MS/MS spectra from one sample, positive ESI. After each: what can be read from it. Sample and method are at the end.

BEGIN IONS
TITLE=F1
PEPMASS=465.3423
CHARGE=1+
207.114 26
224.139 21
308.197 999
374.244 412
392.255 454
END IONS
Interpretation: Candidate ion formulas, none certain: C25H45N4O4+ 0.50. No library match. RT 646 s.

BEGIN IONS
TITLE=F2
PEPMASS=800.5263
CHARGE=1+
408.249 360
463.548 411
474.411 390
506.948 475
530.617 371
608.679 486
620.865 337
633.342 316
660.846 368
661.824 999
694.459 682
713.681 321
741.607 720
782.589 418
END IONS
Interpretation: Tentative composition C42H70N7O8+. This ion alone may not settle the call. Some main peaks are unassigned, so the spectrum may be mixed. RT 639 s.

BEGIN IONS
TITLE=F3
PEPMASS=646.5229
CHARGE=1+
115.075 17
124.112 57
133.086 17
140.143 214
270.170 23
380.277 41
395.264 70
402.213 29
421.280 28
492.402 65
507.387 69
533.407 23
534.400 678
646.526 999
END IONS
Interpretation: By mass alone: 140.143 C9H18N+, 124.112 C8H14N+. Candidate ion formulas, none certain: C36H72NO8+ 0.50. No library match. RT 612 s.

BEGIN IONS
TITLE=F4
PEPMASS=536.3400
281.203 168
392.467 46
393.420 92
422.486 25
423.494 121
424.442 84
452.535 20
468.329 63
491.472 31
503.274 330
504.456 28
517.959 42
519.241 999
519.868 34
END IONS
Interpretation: Reads as siloxane background ion. This scan alone may not settle the call. RT 675 s.

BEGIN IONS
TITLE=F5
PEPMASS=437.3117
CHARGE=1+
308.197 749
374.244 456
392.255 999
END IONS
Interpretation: Tentative composition C23H41N4O4+. RT 633 s.
Fragment ions: m/z 308.197 C16H26N3O3+; m/z 374.244 C21H32N3O3+ loss of C2H9NO; m/z 392.255 C21H34N3O4+ loss of C2H7N

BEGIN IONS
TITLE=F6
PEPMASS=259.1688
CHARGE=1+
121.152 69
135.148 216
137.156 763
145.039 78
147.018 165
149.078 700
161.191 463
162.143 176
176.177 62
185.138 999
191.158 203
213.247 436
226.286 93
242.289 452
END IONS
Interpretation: Composition C17H23O2+; not identified further. This scan alone may not settle the call. Some main peaks are unassigned, so the spectrum may be mixed. RT 679 s.

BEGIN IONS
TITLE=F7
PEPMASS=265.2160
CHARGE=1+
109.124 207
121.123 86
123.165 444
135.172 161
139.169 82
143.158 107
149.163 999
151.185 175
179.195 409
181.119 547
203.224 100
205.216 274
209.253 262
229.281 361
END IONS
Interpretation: Tentative composition C17H29O2+. This scan alone may not settle the call. Some main peaks are unassigned, so the spectrum may be mixed. RT 613 s.

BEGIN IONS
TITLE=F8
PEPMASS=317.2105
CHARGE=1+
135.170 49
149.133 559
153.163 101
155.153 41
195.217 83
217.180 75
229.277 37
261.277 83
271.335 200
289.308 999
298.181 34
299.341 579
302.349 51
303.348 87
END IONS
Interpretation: Tentative composition C20H29O3+. Some main peaks are unassigned, so the spectrum may be mixed. RT 678 s.

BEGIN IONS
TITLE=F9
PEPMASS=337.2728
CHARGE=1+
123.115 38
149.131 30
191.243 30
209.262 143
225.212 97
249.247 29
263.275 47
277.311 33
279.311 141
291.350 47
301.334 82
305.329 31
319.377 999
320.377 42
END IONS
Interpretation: Tentative composition C21H37O3+. This scan alone may not settle the call. Some main peaks are unassigned, so the spectrum may be mixed. RT 627 s.

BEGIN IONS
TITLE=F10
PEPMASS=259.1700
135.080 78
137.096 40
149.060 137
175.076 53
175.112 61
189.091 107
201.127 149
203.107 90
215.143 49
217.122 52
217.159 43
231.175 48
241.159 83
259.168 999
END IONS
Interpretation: Neutral losses: C4H8 to 203.107. Candidate ion formulas, none certain: C17H23O2+ 0.86. Assuming C17H23O2+: fragment formulas: 241.159 C17H21O+, 231.175 C16H23O+, 217.159 C15H21O+, 217.122 C14H17O2+, 215.143 C15H19O+, 203.107 C13H15O2+, 201.127 C14H17O+, 189.091 C12H13O2+, 175.112 C12H15O+, 175.076 C11H11O2+, 149.060 C9H9O2+, 137.096 C9H13O+, 135.080 C9H11O+. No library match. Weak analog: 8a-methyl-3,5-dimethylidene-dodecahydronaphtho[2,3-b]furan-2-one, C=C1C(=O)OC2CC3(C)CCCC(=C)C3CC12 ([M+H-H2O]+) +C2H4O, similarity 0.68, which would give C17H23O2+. RT 617 s.

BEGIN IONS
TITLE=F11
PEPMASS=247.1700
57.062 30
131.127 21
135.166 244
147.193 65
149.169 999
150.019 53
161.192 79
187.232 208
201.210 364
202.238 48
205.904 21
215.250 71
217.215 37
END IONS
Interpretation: Tentative composition C16H23O2+. This scan alone may not settle the call. Some main peaks are unassigned, so the spectrum may be mixed. RT 662 s.

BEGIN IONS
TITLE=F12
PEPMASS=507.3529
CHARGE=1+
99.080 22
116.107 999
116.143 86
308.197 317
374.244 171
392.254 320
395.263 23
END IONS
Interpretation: By mass alone: 116.143 C7H18N+, 116.107 C6H14NO+. Candidate ion formulas, none certain: C27H47N4O5+ 0.33. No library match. RT 649 s.

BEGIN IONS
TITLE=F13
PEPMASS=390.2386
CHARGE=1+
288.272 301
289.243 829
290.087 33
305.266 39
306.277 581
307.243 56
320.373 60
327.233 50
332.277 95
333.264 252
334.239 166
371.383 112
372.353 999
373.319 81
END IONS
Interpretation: Composition C21H32N3O4+; not identified further. This scan alone may not settle the call. Some main peaks are unassigned, so the spectrum may be mixed. RT 614 s.

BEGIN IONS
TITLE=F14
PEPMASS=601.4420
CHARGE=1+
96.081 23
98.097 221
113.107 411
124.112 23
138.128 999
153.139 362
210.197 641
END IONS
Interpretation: By mass alone: 153.139 C9H17N2+, 138.128 C9H16N+, 113.107 C6H13N2+, 98.097 C6H12N+. Formula: undetermined. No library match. RT 634 s.

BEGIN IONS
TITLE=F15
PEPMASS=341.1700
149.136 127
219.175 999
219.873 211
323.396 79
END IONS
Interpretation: Candidate ion formulas, none certain: C16H25N2O6+ 0.11. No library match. RT 682 s.

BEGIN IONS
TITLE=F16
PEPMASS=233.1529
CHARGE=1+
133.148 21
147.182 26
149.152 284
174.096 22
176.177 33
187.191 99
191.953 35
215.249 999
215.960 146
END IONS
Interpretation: Composition C15H21O2+; not identified further. This scan alone may not settle the call. Some main peaks are unassigned, so the spectrum may be mixed. RT 674 s.

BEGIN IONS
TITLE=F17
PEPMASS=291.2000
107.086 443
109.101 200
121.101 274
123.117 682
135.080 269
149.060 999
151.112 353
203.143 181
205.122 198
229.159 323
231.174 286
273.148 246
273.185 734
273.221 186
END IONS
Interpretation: Formula: undetermined. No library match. RT 615 s.

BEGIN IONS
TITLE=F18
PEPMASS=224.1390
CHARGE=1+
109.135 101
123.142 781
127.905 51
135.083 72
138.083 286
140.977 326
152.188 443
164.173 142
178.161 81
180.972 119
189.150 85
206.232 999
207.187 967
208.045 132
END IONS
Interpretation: Composition C11H18N3O2+; not identified further. This scan alone may not settle the call. Some main peaks are unassigned, so the spectrum may be mixed. RT 643 s.

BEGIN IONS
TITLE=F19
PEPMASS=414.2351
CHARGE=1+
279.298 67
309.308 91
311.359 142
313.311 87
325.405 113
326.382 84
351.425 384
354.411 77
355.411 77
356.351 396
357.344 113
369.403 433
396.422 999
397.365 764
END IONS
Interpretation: Tentative composition C21H33N3NaO4+. This ion alone may not settle the call. RT 647 s.

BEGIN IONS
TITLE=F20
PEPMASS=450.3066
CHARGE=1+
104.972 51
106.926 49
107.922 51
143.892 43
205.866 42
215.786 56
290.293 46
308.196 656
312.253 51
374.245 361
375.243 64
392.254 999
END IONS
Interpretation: Formula: undetermined. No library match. RT 656 s.

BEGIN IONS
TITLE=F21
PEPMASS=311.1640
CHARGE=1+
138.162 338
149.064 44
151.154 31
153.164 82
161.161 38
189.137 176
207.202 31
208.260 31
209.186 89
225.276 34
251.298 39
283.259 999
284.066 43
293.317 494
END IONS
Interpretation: Composition C20H23O3+; not identified further. This scan alone may not settle the call. Some main peaks are unassigned, so the spectrum may be mixed. RT 678 s.

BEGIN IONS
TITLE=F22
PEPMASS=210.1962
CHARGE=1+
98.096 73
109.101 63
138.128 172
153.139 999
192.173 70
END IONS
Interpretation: Tentative composition C12H24N3+. RT 629 s.
Fragment ions: m/z 98.096 C6H12N+; m/z 109.101 C8H13+; m/z 138.128 C9H16N+ loss of C3H8N2; m/z 153.139 C9H17N2+ loss of C3H7N

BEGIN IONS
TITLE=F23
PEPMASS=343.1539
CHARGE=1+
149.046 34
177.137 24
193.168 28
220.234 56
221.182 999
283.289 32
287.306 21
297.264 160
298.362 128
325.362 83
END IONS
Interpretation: Composition C20H23O5+; not identified further. This scan alone may not settle the call. Some main peaks are unassigned, so the spectrum may be mixed. RT 682 s.

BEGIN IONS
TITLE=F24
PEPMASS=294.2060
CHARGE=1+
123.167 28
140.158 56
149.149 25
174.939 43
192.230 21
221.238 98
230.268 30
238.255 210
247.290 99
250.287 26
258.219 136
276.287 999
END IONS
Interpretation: Tentative composition C17H28NO3+. Some main peaks are unassigned, so the spectrum may be mixed. RT 653 s.

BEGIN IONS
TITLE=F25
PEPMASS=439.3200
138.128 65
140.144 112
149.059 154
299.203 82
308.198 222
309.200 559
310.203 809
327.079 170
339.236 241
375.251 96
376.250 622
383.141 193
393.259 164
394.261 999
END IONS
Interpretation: By mass alone: 140.144 C9H18N+, 138.128 C9H16N+. Formula: undetermined. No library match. RT 675 s.

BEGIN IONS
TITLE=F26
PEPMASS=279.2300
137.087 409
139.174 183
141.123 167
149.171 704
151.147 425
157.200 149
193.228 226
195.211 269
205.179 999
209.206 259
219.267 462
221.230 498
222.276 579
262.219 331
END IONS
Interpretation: Composition C18H31O2+; not identified further. This scan alone may not settle the call. Some main peaks are unassigned, so the spectrum may be mixed. RT 658 s.

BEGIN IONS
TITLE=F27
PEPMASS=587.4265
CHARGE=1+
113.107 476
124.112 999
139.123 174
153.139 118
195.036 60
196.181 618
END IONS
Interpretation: By mass alone: 153.139 C9H17N2+, 139.123 C8H15N2+, 124.112 C8H14N+, 113.107 C6H13N2+. Formula: undetermined. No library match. RT 634 s.

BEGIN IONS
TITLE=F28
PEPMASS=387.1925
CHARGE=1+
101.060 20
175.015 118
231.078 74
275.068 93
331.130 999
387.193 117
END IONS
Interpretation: Neutral losses: C4H8 to 331.130. Candidate ion formulas, none certain: C19H32O6P+ 0.50. If right, neutral C19H31O6P, [M+H]+. Assuming C19H32O6P+: fragment formulas: 331.130 C15H24O6P+, 275.068 C11H16O6P+, 231.078 C10H16O4P+, 175.015 C6H8O4P+. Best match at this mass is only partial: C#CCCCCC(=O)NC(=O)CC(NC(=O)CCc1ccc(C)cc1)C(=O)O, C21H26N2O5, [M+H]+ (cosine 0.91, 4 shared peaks). RT 628 s.

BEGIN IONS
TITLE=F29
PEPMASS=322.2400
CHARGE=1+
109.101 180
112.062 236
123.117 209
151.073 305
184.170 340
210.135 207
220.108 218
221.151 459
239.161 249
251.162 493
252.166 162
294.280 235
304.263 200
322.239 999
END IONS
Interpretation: By mass alone: 109.101 C8H13+. Formula: undetermined. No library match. RT 679 s.

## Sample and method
Sample origin: Homo sapiens
Mass spectrometer: LTQ Orbitrap Velos
Preparation in this study: MPLEx chloroform/methanol extraction of cell monolayers; lipid (organic) phase analysed by LC-MS/MS on an LTQ Orbitrap Velos, positive mode, HSS T3 column.
Sample metadata: time: 12 h; material: primary human airway epithelial cells; treatment: icMERS-CoV infection; method: lipidomics LC-MS/MS positive mode, HSS T3 column, LTQ Orbitrap Velos
Project: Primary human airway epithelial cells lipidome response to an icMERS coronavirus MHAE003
